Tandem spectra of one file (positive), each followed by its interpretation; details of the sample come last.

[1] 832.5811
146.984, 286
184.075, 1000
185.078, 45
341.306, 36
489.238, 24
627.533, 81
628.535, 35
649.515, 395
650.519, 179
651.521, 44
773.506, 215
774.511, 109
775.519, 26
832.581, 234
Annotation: Tentative composition C46H84NNaO8P+. Class: Glycerophospholipids. Confidence 0.61. Observed at 500 s.
Annotated peaks: m/z 832.581 C46H84NNaO8P+ precursor; m/z 773.506 C43H75NaO8P+ (C3H9N lost); m/z 146.984 C4H4O4P+

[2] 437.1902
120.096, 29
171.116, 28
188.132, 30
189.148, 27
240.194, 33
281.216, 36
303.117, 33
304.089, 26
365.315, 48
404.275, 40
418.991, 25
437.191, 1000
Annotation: Tentative composition C24H30NaO6+. Another ion of the same compound would help confirm this. Observed at 323 s.

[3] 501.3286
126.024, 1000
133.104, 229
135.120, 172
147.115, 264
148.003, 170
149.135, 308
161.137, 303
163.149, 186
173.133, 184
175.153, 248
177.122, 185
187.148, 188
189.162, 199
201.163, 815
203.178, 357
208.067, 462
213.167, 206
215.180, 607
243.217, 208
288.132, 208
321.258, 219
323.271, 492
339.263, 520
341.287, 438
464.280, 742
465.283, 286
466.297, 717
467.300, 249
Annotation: Small ions: 173.133 C13H17+. Observed at 320 s.

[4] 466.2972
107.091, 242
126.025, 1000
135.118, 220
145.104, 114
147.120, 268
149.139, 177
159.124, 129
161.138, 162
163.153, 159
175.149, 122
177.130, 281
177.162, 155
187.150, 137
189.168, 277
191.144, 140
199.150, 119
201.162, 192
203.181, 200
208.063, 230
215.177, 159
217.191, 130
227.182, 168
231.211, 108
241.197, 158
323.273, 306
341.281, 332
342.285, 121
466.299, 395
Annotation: Composition C26H44NO4S+; not identified further. Confidence 1.00. Observed at 319 s.
Annotated peaks: m/z 466.299 C26H44NO4S+ precursor; m/z 341.281 C24H37O+; m/z 323.273 C24H35+; m/z 231.211 C17H27+; m/z 227.182 C14H27S+; m/z 215.177 C16H23+; m/z 208.063 C7H14NO4S+; m/z 203.181 C15H23+; m/z 201.162 C15H21+; m/z 199.150 C12H23S+; m/z 191.144 C13H19O+; m/z 189.168 C11H25S+; m/z 187.150 C11H23S+; m/z 177.130 C9H21OS+; m/z 175.149 C13H19+; m/z 147.120 C8H19S+; m/z 145.104 C8H17S+; m/z 135.118 C10H15+

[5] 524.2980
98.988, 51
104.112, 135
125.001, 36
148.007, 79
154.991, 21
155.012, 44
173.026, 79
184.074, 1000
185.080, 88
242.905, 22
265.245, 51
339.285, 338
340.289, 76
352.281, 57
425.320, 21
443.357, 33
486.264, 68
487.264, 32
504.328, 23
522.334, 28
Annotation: A weak lead: LPS 18:1, C24H46NO9P, [M+H]+. Confidence 0.52. Observed at 367 s.
Annotated peaks: m/z 352.281 C21H38NO3+

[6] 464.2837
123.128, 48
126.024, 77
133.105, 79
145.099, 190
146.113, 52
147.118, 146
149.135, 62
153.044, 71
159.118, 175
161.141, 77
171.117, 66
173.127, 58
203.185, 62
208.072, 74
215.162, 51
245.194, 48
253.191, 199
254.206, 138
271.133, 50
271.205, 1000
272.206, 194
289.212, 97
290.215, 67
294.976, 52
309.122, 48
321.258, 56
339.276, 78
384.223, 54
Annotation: Tentative composition C26H42NO4S+. Confidence 0.52. Observed at 339 s.
Annotated peaks: m/z 384.223 C20H34NO4S+ (C6H8 lost); m/z 290.215 C15H32NO2S+; m/z 271.205 C19H27O+; m/z 271.133 C17H19O3+; m/z 245.194 C14H29OS+; m/z 215.162 C12H23O3+; m/z 171.117 C13H15+; m/z 133.105 C7H17S+

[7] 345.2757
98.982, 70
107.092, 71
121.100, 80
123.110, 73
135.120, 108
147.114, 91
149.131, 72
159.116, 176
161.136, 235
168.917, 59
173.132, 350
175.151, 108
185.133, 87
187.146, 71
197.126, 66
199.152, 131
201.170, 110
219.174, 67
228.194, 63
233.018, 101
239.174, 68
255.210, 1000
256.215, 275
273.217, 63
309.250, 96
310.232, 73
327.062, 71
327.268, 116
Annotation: Composition C23H37O2+; not identified further. This scan alone may not settle the call. Confidence 0.91. Observed at 333 s.
Annotated peaks: m/z 327.268 C23H35O+ (H2O lost); m/z 255.210 C19H27+ (C4H10O2 lost); m/z 219.174 C15H23O+; m/z 185.133 C14H17+; m/z 173.132 C13H17+; m/z 159.116 C12H15+; m/z 149.131 C11H17+; m/z 121.100 C9H13+

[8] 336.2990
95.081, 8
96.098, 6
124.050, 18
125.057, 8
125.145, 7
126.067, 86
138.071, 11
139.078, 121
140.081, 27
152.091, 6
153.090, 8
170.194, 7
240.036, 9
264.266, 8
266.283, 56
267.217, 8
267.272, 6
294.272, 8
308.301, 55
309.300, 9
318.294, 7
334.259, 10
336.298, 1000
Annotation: Tentative composition C20H38N3O+. This scan alone may not settle the call. Observed at 369 s.

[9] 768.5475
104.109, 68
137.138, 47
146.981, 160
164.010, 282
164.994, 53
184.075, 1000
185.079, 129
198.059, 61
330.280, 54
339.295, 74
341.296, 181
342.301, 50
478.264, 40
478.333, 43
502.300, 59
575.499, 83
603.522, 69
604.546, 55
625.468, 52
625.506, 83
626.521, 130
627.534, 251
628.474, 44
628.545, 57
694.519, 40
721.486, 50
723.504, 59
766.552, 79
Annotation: Tentative composition C43H79NO8P+. Class: Glycerophospholipids. Confidence 0.76. Observed at 395 s.
Annotated peaks: m/z 627.534 C41H71O4+; m/z 626.521 C37H73NO4P+; m/z 330.280 C22H36NO+; m/z 164.994 C4H6O5P+; m/z 164.010 C4H7NO4P+

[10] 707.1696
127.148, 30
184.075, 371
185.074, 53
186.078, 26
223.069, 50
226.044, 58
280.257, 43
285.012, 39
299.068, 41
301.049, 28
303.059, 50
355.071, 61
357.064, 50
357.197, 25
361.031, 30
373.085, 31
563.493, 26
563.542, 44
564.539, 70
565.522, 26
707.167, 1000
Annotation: Likely siloxane background ion. This scan alone may not settle the call. Confidence 0.93. Observed at 512 s.

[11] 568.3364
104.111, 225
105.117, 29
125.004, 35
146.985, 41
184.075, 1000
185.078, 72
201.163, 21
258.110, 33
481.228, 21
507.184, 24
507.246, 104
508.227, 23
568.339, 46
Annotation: A weak lead: LPC 22:6, C30H50NO7P, [M+H]+. This scan alone may not settle the call. Confidence 0.68. Observed at 347 s.
Annotated peaks: m/z 568.339 C30H51NO7P+ precursor; m/z 184.075 C12H10NO+; m/z 146.985 C4H4O4P+

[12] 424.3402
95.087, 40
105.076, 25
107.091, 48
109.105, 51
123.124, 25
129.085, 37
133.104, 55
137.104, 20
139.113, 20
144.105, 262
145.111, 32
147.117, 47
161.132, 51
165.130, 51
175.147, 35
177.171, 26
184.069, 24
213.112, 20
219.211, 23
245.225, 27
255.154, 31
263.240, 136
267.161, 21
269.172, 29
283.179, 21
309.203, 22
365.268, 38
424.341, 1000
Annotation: Composition C25H46NO4+; not identified further. This scan alone may not settle the call. Observed at 346 s.

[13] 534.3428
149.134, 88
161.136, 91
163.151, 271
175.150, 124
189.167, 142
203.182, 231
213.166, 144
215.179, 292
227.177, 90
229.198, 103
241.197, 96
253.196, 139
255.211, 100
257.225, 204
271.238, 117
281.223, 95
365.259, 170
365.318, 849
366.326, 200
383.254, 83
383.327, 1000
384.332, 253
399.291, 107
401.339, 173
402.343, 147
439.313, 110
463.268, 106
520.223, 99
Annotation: Composition C27H52NO7S+; not identified further. This scan alone may not settle the call. Observed at 327 s.

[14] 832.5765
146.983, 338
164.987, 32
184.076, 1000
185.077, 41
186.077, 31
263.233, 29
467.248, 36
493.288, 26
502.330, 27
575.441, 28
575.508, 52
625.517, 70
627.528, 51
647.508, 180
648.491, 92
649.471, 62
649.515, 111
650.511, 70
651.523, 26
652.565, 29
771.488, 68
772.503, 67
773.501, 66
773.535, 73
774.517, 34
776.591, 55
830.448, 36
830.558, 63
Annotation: Tentative composition C46H82NNaO8P+. The selected precursor is its M+2 isotope peak. Confidence 0.52. Observed at 453 s.

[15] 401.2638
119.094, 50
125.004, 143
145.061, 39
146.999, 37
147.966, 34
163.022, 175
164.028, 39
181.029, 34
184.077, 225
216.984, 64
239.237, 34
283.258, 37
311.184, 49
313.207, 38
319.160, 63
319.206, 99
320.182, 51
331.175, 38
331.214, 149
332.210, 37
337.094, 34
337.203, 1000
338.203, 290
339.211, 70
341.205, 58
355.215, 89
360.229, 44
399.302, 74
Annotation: Tentative composition C23H38NaO4+. This scan alone may not settle the call. Much of the strong signal is not assigned to this ion. Observed at 410 s.

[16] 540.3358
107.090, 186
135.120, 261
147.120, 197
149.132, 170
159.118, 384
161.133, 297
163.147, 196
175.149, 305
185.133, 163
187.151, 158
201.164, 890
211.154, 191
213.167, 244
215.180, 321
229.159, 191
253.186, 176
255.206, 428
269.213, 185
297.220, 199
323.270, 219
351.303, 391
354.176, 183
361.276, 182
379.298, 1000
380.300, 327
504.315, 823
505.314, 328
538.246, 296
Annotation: Tentative composition C29H50NO6S+. Confidence 0.75. Observed at 320 s.
Annotated peaks: m/z 504.315 C29H46NO4S+ (2 H2O lost); m/z 379.298 C27H39O+; m/z 354.176 C18H28NO4S+; m/z 351.303 C26H39+; m/z 297.220 C21H29O+; m/z 229.159 C16H21O+; m/z 215.180 C16H23+; m/z 213.167 C13H25S+; m/z 201.164 C15H21+; m/z 187.151 C11H23S+; m/z 185.133 C14H17+; m/z 175.149 C13H19+; m/z 163.147 C12H19+; m/z 161.133 C12H17+; m/z 149.132 C11H17+; m/z 147.120 C8H19S+

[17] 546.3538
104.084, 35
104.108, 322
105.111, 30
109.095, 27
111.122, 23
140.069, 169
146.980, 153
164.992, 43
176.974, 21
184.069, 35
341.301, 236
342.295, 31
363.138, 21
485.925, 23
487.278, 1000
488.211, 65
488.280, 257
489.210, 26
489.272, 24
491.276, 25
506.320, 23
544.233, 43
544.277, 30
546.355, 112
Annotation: Probably LPC 18:0, C26H54NO7P, as [M+Na]+. This scan alone may not settle the call. Confidence 0.72. Observed at 384 s.
Annotated peaks: m/z 546.355 C26H54NNaO7P+ precursor; m/z 487.278 C23H45NaO7P+ (C3H9N lost); m/z 164.992 C2H7NaO5P+; m/z 140.069 C5H11NNaO2+

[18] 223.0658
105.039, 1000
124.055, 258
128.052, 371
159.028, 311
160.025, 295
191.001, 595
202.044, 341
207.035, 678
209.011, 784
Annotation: Tentative composition C15H12P+. Possibly formed in the source. Much of the strong signal is not assigned to this ion. Observed at 340 s.

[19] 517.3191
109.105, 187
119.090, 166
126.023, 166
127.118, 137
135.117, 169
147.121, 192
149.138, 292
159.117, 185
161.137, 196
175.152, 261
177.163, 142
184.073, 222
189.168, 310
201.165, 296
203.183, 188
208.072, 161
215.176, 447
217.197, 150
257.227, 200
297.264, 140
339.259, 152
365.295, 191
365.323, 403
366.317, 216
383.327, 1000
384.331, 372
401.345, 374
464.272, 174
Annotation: Likely formula C27H48O7S ([M+H]+, ion C27H49O7S+). Class: Steroids and steroid derivatives. Confidence 0.89. Observed at 330 s.
Annotated peaks: m/z 401.345 C24H49O2S+; m/z 365.323 C24H45S+; m/z 257.227 C19H29+; m/z 217.197 C13H29S+; m/z 203.183 C12H27S+; m/z 201.165 C15H21+; m/z 189.168 C11H25S+; m/z 177.163 C13H21+; m/z 175.152 C10H23S+; m/z 161.137 C9H21S+; m/z 159.117 C12H15+; m/z 147.121 C8H19S+; m/z 135.117 C10H15+; m/z 119.090 C6H15S+

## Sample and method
Source given for the study: animalia
Mass spectrometer: maXis
Preparation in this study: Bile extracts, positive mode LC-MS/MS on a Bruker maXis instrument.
Material: bile
Method: positive mode LC-MS/MS, maXis
Dataset: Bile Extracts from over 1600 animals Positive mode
